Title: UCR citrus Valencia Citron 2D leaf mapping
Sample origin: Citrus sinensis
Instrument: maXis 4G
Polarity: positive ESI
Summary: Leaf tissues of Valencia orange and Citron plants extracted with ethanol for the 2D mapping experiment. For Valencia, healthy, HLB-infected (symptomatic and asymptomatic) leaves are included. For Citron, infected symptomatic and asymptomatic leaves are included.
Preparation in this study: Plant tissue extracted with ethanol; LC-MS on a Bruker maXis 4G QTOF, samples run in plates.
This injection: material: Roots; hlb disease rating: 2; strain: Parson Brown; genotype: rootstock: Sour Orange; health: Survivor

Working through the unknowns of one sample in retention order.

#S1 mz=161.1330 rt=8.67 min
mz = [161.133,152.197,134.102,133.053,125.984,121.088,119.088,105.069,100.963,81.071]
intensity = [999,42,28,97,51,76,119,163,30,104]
Composition C12H17+; not identified further. This scan alone may not settle the call.

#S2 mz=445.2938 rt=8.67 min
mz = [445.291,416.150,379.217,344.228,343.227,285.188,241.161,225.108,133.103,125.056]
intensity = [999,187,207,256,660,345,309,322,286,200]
Composition C25H42NaO5+; not identified further. This scan alone may not settle the call.

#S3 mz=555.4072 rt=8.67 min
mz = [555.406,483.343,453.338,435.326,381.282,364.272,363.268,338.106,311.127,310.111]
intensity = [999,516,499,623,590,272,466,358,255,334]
Tentative composition C35H55O5+. This scan alone may not settle the call.

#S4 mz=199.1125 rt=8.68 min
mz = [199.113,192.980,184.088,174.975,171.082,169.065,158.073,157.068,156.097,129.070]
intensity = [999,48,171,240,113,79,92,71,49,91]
Tentative composition C14H15O+.

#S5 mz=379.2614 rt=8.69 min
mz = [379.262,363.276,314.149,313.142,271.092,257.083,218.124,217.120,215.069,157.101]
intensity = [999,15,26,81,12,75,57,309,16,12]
Tentative composition C24H36NaO2+. (p = 0.55).
Peaks: 217.120 = C12H18NaO2+ | 379.262 = C24H36NaO2+ (precursor)

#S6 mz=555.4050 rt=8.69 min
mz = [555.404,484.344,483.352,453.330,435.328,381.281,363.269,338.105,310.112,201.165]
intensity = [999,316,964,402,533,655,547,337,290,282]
Tentative composition C35H55O5+. This scan alone may not settle the call.

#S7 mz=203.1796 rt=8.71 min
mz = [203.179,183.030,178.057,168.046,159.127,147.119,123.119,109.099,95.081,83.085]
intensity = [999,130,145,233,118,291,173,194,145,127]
Composition C15H23+; not identified further. Some main peaks are unassigned, so the spectrum may be mixed.

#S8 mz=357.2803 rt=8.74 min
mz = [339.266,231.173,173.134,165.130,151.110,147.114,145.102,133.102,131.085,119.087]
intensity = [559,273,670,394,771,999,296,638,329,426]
Tentative composition C24H37O2+. This scan alone may not settle the call. Some main peaks are unassigned, so the spectrum may be mixed.

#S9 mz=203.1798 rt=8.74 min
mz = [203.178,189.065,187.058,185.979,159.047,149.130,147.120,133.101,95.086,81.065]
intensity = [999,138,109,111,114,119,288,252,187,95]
Tentative composition C15H23+.

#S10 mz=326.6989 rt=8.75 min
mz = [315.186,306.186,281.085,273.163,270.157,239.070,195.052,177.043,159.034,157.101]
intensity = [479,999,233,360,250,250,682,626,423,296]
No formula scored well. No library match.

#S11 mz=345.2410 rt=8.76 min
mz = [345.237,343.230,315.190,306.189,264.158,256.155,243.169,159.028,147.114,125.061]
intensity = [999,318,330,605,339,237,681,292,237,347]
No formula scored well. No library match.

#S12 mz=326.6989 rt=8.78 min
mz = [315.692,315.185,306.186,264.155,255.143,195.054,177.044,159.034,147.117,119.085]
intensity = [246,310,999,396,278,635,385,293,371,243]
Low-mass fragments fit 119.085 C9H11+. No formula scored well. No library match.

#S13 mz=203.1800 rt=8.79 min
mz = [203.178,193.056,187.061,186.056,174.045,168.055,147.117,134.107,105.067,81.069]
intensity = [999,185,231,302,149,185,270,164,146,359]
Tentative composition C15H23+. Some main peaks are unassigned, so the spectrum may be mixed.

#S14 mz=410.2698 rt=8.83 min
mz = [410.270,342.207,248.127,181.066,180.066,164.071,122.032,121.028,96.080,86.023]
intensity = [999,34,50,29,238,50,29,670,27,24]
Tentative composition C26H36NO3+. (p = 0.81).
Peaks: 121.028 = C7H5O2+ | 164.071 = C9H10NO2+ | 180.066 = C9H10NO3+ | 342.207 = C21H28NO3+ (C5H8 lost) | 410.270 = C26H36NO3+ (precursor)

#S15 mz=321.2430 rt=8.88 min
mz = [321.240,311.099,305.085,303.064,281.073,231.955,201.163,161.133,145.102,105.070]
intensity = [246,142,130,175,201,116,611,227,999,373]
Composition C20H33O3+; not identified further.

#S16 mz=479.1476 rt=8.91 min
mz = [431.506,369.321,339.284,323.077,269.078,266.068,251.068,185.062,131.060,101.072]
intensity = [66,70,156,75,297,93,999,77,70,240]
Tentative composition C28H24NaO6+. Class: Pyrans. (p = 0.63).
Peaks: 251.068 = C14H12NaO3+ | 269.078 = C14H14NaO4+

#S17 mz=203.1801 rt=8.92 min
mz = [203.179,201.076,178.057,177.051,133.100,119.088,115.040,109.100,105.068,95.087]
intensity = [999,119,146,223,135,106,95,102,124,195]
Composition C15H23+; not identified further. This scan alone may not settle the call.

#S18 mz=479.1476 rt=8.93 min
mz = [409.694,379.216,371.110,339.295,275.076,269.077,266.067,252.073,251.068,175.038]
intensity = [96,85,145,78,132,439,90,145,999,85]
Tentative composition C28H24NaO6+. Another ion of the same compound would help confirm this. (p = 0.68).
Peaks: 251.068 = C14H12NaO3+

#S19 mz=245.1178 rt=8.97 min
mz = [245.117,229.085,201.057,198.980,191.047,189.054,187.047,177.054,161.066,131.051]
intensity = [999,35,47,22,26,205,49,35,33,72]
Tentatively Osthole, COc1ccc2ccc(=O)oc2c1CC=C(C)C or a related isomer (C15H16O3, [M+H]+). Class: Coumarins and derivatives. (p = 0.55).
Peaks: 177.054 = C10H9O3+ (C5H8 lost) | 189.054 = C11H9O3+ (C4H8 lost) | 229.085 = C14H13O3+ (CH4 lost) | 245.117 = C15H17O3+ (precursor)
Chance of each structure for C15H16O3 [M+H]+: Osthole, COc1ccc2ccc(=O)oc2c1CC=C(C)C, p=0.34 | not listed, p=0.66

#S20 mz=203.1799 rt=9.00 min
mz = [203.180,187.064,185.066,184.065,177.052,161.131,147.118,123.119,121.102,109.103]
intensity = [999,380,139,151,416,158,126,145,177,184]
Composition C15H23+; not identified further. This scan alone may not settle the call. Some main peaks are unassigned, so the spectrum may be mixed.

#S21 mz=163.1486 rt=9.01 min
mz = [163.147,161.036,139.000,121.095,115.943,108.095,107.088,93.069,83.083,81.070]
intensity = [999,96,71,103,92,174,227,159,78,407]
Composition C12H19+; not identified further.

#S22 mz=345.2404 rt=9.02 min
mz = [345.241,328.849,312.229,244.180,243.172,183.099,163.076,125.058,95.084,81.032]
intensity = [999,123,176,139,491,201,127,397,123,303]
Tentative composition C20H34NaO3+.

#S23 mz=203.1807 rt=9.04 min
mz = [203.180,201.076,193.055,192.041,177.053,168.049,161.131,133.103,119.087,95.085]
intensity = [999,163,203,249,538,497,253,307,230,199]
Composition C15H23+; not identified further. This scan alone may not settle the call. Some main peaks are unassigned, so the spectrum may be mixed.

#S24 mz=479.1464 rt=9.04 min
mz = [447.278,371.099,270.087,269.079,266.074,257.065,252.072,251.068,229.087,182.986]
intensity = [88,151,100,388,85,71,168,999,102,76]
No formula scored well. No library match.

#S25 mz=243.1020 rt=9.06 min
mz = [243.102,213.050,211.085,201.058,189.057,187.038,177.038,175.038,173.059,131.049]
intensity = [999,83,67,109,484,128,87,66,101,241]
Composition C15H15O3+; not identified further.

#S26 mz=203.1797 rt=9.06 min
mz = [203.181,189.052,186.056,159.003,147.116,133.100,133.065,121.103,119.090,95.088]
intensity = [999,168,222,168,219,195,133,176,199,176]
Neutral losses: C4H8 to 147.116. No formula scored well. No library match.

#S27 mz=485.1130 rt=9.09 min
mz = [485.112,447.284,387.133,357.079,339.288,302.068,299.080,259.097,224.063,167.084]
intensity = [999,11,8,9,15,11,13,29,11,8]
Tentative composition C23H21F3N2NaO3S+. Another ion of the same compound would help confirm this. (p = 0.76)

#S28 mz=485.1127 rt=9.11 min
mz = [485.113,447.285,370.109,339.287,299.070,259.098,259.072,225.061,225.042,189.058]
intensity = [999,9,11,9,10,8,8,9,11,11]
Tentative composition C23H21F3N2NaO3S+. Another ion of the same compound would help confirm this. (p = 0.82).
Peaks: 189.058 = C8H13O3S+ | 225.061 = C9H9F3N2Na+ | 370.109 = C18H19F3NO2S+ | 485.113 = C23H21F3N2NaO3S+ (precursor)

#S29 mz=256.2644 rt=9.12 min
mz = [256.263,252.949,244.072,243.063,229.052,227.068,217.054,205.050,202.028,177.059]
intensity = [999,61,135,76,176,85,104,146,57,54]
Tentative composition C16H34NO+. This scan alone may not settle the call.

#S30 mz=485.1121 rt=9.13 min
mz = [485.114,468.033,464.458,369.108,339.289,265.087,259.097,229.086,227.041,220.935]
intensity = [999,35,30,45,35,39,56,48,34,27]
Composition C23H21F3N2NaO3S+; not identified further. Another ion of the same compound would help confirm this.
